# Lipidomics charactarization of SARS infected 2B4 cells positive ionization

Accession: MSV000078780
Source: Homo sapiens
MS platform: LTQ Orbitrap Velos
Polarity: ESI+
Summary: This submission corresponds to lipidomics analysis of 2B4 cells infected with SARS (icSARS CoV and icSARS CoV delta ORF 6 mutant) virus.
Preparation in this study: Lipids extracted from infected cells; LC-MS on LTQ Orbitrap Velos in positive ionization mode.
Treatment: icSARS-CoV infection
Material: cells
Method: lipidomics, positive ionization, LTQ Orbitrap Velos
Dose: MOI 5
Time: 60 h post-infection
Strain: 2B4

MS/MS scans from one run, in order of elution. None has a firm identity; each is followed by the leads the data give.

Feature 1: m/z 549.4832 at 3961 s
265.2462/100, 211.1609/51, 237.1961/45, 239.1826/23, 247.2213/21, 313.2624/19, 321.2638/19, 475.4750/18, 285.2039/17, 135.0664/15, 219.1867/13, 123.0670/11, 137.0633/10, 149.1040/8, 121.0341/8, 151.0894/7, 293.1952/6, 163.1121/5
Composition C35H65O4+; not identified further. A better scan would help confirm this.

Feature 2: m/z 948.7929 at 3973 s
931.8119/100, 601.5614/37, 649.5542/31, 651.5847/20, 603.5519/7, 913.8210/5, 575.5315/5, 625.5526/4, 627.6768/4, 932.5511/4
Tentative composition C61H106NO6+. Some main peaks are unassigned, so the spectrum may be mixed.

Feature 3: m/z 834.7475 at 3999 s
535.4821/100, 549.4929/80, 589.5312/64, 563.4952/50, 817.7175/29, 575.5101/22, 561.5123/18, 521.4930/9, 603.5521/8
Composition C52H100NO6+; not identified further. A better scan would help confirm this.

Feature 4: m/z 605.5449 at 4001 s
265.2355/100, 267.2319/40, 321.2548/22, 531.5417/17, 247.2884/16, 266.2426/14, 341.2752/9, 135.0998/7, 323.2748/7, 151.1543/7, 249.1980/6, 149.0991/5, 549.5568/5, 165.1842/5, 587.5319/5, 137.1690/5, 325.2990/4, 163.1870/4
Composition C39H73O4+; not identified further. A better scan would help confirm this.

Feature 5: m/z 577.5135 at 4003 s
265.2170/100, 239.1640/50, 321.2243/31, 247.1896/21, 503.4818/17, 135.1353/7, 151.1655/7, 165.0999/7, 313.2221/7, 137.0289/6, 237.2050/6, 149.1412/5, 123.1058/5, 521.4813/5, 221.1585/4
Tentative composition C37H69O4+. A better scan would help confirm this.

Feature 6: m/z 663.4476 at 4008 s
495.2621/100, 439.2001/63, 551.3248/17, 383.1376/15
[M+H]+ of C42H63O4P; probably Tris(2,4-di-tert-butylphenyl)phosphate, CC(C)(C)c1ccc(OP(=O)(Oc2ccc(C(C)(C)C)cc2C(C)(C)C)Oc2ccc(C(C)(C)C)cc2C(C)(C)C)c(C(C)(C)C)c1 or a near isomer. Likely class: Organic phosphoric acids and derivatives.
Peaks:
- 383.1376 = C22H24O4P+
- 439.2001 = C26H32O4P+
- 495.2621 = C30H40O4P+
- 551.3248 = C34H48O4P+
Ranked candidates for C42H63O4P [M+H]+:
- Tris(2,4-di-tert-butylphenyl)phosphate, CC(C)(C)c1ccc(OP(=O)(Oc2ccc(C(C)(C)C)cc2C(C)(C)C)Oc2ccc(C(C)(C)C)cc2C(C)(C)C)c(C(C)(C)C)c1: 0.43
- tris(3,5-ditert-butylphenyl) phosphate, CC(C)(C)c1cc(OP(=O)(Oc2cc(C(C)(C)C)cc(C(C)(C)C)c2)Oc2cc(C(C)(C)C)cc(C(C)(C)C)c2)cc(C(C)(C)C)c1: 0.03
- something else: 0.54

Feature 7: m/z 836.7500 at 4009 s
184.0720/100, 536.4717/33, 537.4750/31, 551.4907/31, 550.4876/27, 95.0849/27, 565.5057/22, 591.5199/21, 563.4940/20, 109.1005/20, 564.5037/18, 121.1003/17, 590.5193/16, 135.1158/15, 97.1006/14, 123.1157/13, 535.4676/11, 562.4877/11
Fragments with one fitting formula: 135.1158 C10H15+, 123.1157 C9H15+, 121.1003 C9H13+, 109.1005 C8H13+, 97.1006 C7H13+, 95.0849 C7H11+.

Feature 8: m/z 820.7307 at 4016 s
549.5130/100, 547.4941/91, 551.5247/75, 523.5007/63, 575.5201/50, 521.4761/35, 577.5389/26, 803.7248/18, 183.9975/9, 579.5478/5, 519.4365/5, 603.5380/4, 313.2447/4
Composition C51H98NO6+; not identified further. A better scan would help confirm this.
Peaks:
- 519.4365 = C33H59O4+
- 547.4941 = C35H65NO3+•
- 575.5201 = C34H71O6+

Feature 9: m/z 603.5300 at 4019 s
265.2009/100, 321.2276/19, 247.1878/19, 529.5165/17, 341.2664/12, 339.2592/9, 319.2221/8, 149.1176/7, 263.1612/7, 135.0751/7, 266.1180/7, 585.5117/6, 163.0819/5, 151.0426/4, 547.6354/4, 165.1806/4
Composition C39H71O4+; not identified further. A better scan would help confirm this.

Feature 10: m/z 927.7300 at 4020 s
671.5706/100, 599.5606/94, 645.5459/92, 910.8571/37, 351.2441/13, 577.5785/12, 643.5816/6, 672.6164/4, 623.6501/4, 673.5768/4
Tentative composition C59H100NaO6+. A better scan would help confirm this.

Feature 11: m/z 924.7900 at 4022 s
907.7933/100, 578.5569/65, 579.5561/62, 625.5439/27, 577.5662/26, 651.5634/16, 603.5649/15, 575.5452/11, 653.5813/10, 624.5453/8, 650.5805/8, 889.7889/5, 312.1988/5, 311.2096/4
Tentative composition C59H106NO6+. A better scan would help confirm this.
Peaks:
- 577.5662 = C42H73+
- 603.5649 = C40H75O3+
- 650.5805 = C44H76NO2+
- 651.5634 = C44H75O3+
- 653.5813 = C44H77O3+
- 907.7933 = C59H105NO5+•

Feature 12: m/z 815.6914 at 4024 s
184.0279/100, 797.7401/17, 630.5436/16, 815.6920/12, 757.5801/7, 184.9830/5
Probably SM 42:1;O2, C47H95N2O6P, as [M+H]+.
Peaks:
- 184.0279 = C8H9O3P+•
- 815.6920 = precursor

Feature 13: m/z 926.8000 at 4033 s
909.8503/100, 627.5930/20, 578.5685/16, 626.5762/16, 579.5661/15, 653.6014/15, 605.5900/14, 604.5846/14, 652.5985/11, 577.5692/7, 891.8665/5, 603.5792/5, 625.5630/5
Tentative composition C59H106NO6+. The selected precursor is its M+2 isotope peak.

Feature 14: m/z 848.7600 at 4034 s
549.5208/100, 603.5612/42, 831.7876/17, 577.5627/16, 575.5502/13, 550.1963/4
Likely formula C53H98O6 ([M+NH4]+, ion C53H102NO6+). A better scan would help confirm this.
Peaks:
- 549.5208 = C36H69O3+

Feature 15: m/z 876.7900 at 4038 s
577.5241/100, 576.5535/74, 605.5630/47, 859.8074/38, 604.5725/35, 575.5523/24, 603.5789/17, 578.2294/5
Composition C55H106NO6+; not identified further. A better scan would help confirm this.

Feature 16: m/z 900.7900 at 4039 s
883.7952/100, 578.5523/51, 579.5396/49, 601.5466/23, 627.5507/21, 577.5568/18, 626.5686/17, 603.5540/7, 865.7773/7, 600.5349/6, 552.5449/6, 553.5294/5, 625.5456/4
Tentative composition C57H106NO6+. A better scan would help confirm this.

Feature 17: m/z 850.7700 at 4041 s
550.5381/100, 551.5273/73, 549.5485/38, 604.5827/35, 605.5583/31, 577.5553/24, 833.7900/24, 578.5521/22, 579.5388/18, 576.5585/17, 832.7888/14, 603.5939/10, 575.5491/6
Tentative composition C53H102NO6+. The selected precursor is its M+2 isotope peak.

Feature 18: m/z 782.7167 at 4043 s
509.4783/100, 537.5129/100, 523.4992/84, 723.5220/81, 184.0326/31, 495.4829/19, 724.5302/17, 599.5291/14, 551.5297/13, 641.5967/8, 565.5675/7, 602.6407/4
Composition C48H96NO6+; not identified further. A better scan would help confirm this.

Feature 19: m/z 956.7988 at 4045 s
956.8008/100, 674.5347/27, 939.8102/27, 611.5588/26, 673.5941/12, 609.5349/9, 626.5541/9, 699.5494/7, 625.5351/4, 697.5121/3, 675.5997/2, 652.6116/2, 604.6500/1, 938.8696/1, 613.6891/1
Tentative composition C63H106NO5+. A better scan would help confirm this.

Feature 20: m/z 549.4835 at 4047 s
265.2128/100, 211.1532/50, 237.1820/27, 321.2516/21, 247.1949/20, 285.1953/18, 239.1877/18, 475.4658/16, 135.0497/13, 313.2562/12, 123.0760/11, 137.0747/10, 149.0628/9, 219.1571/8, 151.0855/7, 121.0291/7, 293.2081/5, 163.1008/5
Tentative composition C35H65O4+. A better scan would help confirm this.

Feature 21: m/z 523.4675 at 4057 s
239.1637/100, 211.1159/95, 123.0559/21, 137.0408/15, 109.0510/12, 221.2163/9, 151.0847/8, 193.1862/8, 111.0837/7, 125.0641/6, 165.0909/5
Composition C33H63O4+; not identified further. A better scan would help confirm this.

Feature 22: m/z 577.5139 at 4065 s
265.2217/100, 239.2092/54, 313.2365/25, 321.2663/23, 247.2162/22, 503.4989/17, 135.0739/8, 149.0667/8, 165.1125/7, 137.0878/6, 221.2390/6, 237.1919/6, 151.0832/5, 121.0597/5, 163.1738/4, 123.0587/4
Composition C37H69O4+; not identified further. A better scan would help confirm this.

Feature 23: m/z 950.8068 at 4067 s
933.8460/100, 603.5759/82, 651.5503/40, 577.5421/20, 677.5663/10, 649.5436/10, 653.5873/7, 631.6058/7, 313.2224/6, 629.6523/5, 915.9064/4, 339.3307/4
Tentative composition C61H108NO6+. A better scan would help confirm this.

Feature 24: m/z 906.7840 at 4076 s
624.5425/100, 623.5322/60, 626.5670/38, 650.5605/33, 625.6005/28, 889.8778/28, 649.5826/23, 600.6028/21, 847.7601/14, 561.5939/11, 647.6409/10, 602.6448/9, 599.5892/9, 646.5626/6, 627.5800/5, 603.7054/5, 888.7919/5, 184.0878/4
Tentative composition C59H104NO5+. This ion alone may not settle the call.
Peaks:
- 561.5939 = C39H77O+
- 600.6028 = C41H78NO+
- 624.5425 = C42H72O3+•
- 626.5670 = C38H76NO5+
- 627.5800 = C46H75+
- 650.5605 = C44H74O3+•

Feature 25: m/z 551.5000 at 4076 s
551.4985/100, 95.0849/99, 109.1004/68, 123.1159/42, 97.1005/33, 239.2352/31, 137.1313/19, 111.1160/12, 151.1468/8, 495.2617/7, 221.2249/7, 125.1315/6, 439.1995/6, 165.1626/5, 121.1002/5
Composition C35H67O4+; not identified further.
Peaks:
- 95.0849 = C7H11+
- 97.1005 = C7H13+
- 109.1004 = C8H13+
- 111.1160 = C8H15+
- 121.1002 = C9H13+
- 123.1159 = C9H15+
- 125.1315 = C9H17+
- 137.1313 = C10H17+
- 151.1468 = C11H19+
- 165.1626 = C12H21+
- 221.2249 = C16H29+
- 239.2352 = C16H31O+
- 551.4985 = precursor
